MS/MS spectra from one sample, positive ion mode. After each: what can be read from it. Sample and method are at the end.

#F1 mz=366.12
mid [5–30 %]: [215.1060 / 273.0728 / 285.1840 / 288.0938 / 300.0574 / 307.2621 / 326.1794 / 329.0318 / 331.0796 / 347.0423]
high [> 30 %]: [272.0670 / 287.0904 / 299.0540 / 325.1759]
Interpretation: Likely metal adduct ion. tR 45.2 min.

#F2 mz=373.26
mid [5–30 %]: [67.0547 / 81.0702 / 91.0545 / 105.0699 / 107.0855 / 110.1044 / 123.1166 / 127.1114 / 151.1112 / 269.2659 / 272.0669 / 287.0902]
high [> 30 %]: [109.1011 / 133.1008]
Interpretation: Fragments with one fitting formula: 151.1112 C10H15O+, 133.1008 C10H13+, 127.1114 C8H15O+, 123.1166 C9H15+, 109.1011 C8H13+, 107.0855 C8H11+, 105.0699 C8H9+, 91.0545 C7H7+, 81.0702 C6H9+. tR 45.2 min.

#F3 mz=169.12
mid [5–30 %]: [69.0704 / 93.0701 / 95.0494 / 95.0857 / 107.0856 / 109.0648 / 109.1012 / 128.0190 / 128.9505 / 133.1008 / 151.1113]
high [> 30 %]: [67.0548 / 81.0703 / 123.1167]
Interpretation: Fragments with one fitting formula: 151.1113 C10H15O+, 109.0648 C7H9O+, 95.0857 C7H11+, 95.0494 C6H7O+, 93.0701 C7H9+. tR 45.2 min.

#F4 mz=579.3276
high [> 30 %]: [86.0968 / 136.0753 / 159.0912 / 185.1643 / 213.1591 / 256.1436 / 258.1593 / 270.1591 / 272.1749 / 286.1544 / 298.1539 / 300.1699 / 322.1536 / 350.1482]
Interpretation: Fragments with one fitting formula: 159.0912 C10H11N2+, 136.0753 C8H10NO+, 86.0968 C5H12N+. Possible markers: 159.0912 (tryptophan immonium), 136.0753 (tyrosine immonium), 86.0968 (leucine or isoleucine immonium). tR 45.2 min.

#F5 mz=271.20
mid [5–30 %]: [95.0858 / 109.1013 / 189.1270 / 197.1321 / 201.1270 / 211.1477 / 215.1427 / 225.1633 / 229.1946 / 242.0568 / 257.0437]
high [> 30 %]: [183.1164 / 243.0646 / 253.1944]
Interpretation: Fragments with one fitting formula: 109.1013 C8H13+, 95.0858 C7H11+. tR 45.2 min.

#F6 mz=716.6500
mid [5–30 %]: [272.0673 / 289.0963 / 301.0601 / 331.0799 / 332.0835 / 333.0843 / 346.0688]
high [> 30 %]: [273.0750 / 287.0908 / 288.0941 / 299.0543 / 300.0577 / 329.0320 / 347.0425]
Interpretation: No annotation. tR 45.3 min.

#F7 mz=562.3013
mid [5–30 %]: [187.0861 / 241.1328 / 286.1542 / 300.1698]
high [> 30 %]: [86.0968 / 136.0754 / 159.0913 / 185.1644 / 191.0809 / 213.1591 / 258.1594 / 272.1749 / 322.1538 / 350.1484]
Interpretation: Fragments with one fitting formula: 159.0913 C10H11N2+, 136.0754 C8H10NO+, 86.0968 C5H12N+. Possible markers: 159.0913 (tryptophan immonium), 136.0754 (tyrosine immonium), 86.0968 (leucine or isoleucine immonium). tR 45.3 min.

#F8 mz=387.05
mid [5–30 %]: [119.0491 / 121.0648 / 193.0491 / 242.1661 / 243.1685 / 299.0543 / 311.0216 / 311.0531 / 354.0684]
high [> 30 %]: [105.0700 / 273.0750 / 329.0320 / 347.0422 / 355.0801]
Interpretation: Fragments with one fitting formula: 121.0648 C8H9O+, 105.0700 C8H9+. tR 45.3 min.

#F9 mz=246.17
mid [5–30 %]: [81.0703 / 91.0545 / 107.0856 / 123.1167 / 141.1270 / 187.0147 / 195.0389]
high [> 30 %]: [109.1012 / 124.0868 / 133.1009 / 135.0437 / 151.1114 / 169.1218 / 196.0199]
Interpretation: Fragments with one fitting formula: 169.1218 C10H17O2+, 141.1270 C9H17O+, 124.0868 C6H10N3+, 123.1167 C9H15+, 109.1012 C8H13+. tR 45.3 min.

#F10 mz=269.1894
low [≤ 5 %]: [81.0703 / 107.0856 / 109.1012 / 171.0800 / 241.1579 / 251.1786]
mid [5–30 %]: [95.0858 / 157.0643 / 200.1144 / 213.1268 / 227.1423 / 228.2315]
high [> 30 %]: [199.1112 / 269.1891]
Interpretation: Fragments with one fitting formula: 157.0643 C11H9O+, 109.1012 C8H13+, 107.0856 C8H11+, 95.0858 C7H11+. tR 45.3 min.

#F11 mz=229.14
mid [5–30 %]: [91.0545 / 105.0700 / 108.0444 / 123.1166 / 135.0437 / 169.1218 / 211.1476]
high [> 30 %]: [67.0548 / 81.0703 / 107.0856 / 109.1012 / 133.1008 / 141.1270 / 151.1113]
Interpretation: Unknown. tR 45.3 min.

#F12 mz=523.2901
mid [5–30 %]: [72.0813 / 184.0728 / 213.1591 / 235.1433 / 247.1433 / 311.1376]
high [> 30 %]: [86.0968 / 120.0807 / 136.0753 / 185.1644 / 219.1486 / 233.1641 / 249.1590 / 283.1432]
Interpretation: Fragments with one fitting formula: 136.0753 C8H10NO+, 120.0807 C8H10N+, 86.0968 C5H12N+. Possible markers: 136.0753 (tyrosine immonium), 120.0807 (phenylalanine immonium). tR 45.3 min.

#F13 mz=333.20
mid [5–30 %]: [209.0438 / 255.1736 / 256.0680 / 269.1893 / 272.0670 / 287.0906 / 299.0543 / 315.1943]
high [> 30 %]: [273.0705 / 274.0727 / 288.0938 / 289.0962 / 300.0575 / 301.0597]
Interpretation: Reads as calcium adduct ion (CaC15H34N2OCl+). tR 45.3 min.

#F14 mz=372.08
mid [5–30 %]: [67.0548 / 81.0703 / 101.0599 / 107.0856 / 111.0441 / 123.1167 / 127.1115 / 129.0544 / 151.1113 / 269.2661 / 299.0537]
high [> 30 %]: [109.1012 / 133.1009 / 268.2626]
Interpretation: Fragments with one fitting formula: 151.1113 C10H15O+, 133.1009 C10H13+, 129.0544 C6H9O3+, 127.1115 C8H15O+, 123.1167 C9H15+, 111.0441 C6H7O2+, 109.1012 C8H13+, 107.0856 C8H11+, 101.0599 C5H9O2+. tR 45.3 min.

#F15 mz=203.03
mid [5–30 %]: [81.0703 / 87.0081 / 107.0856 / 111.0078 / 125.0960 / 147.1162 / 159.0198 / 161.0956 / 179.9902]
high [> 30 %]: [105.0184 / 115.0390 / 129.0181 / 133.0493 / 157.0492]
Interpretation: Fragments with one fitting formula: 129.0181 C5H5O4+, 115.0390 C5H7O3+, 111.0078 C5H3O3+, 105.0184 C3H5O4+. tR 45.3 min.

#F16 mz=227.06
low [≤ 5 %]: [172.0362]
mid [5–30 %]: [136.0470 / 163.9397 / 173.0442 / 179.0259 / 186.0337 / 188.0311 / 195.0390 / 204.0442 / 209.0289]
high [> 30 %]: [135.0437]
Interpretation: Unassigned. tR 45.3 min.

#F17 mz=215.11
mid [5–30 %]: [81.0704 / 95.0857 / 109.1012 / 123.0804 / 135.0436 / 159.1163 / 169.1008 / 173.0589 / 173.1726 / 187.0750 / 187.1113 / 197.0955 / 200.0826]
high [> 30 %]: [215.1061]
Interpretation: Fragments with one fitting formula: 123.0804 C8H11O+, 109.1012 C8H13+, 95.0857 C7H11+. tR 45.3 min.

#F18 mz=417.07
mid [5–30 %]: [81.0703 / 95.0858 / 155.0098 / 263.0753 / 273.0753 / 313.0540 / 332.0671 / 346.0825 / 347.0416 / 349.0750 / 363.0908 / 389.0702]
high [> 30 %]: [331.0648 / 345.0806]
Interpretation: Fragments with one fitting formula: 95.0858 C7H11+. tR 45.3 min.

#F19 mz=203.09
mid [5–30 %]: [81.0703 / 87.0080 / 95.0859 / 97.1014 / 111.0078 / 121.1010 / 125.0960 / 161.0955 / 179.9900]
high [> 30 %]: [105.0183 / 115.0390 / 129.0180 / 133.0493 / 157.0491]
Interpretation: Fragments with one fitting formula: 157.0491 C7H9O4+, 133.0493 C5H9O4+, 129.0180 C5H5O4+, 125.0960 C8H13O+, 115.0390 C5H7O3+, 105.0183 C3H5O4+, 97.1014 C7H13+, 95.0859 C7H11+, 87.0080 C3H3O3+. tR 45.4 min.

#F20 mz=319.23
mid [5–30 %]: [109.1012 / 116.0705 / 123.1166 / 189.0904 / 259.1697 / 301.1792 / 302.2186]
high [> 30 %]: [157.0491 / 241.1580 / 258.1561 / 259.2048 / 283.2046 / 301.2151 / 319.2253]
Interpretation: Fragments with one fitting formula: 116.0705 C5H10NO2+, 109.1012 C8H13+. tR 45.4 min.

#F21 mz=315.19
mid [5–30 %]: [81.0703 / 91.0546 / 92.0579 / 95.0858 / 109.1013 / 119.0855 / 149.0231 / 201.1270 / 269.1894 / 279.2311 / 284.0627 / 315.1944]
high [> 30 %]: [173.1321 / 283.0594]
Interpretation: Fragments with one fitting formula: 173.1321 C13H17+, 119.0855 C9H11+, 109.1013 C8H13+, 95.0858 C7H11+, 91.0546 C7H7+. Possible markers: 91.0546 (benzyl or tropylium). tR 45.4 min.

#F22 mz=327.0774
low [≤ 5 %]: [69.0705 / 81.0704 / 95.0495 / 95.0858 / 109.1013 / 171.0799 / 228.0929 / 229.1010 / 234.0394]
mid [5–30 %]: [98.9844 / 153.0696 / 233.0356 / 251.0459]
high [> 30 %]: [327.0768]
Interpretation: Fragments with one fitting formula: 171.0799 C12H11O+, 109.1013 C8H13+, 95.0858 C7H11+, 95.0495 C6H7O+. tR 45.4 min.

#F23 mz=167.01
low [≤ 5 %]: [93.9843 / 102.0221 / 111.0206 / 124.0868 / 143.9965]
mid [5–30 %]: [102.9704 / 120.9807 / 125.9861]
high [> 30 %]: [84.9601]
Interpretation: Reads as calcium adduct ion (CaC3H8N2O2Na+). tR 45.4 min.

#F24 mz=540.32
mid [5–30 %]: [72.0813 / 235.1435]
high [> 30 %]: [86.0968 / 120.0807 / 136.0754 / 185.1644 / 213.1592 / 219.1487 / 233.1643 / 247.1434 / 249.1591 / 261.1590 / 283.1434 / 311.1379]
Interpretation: Fragments with one fitting formula: 136.0754 C8H10NO+, 120.0807 C8H10N+. Possible markers: 136.0754 (tyrosine immonium), 120.0807 (phenylalanine immonium). tR 45.4 min.

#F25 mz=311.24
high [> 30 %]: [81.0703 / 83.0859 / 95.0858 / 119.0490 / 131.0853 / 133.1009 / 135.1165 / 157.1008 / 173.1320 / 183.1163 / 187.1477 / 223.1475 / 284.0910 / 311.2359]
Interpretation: Fragments with one fitting formula: 135.1165 C10H15+, 95.0858 C7H11+. tR 45.5 min.

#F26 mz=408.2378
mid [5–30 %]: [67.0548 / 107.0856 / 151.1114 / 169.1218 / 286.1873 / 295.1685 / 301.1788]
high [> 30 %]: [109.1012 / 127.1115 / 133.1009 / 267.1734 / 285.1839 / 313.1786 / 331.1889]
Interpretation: Fragments with one fitting formula: 169.1218 C10H17O2+, 151.1114 C10H15O+, 133.1009 C10H13+, 127.1115 C8H15O+, 109.1012 C8H13+, 107.0856 C8H11+. tR 45.5 min.

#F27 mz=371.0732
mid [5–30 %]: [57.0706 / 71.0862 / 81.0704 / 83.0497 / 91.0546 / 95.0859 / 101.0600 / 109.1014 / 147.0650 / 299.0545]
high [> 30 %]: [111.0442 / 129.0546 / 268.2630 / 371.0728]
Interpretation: Fragments with one fitting formula: 147.0650 C6H11O4+, 129.0546 C6H9O3+, 111.0442 C6H7O2+, 109.1014 C8H13+, 101.0600 C5H9O2+, 91.0546 C7H7+. tR 45.5 min.

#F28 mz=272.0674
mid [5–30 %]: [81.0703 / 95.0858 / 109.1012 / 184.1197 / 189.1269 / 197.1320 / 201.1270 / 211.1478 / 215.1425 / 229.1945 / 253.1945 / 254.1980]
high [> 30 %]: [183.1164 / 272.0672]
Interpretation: Fragments with one fitting formula: 109.1012 C8H13+, 95.0858 C7H11+. tR 45.5 min.

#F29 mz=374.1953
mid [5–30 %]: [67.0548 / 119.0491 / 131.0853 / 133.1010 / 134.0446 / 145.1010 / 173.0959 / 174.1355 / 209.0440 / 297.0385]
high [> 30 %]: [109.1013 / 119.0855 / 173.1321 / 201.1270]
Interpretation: Fragments with one fitting formula: 173.1321 C13H17+, 145.1010 C11H13+, 133.1010 C10H13+, 131.0853 C10H11+, 119.0855 C9H11+, 109.1013 C8H13+. tR 45.5 min.

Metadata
Organism or sample type: Aspergillus wentii
Instrument: Q Exactive
Title: FAC-MS A terreus
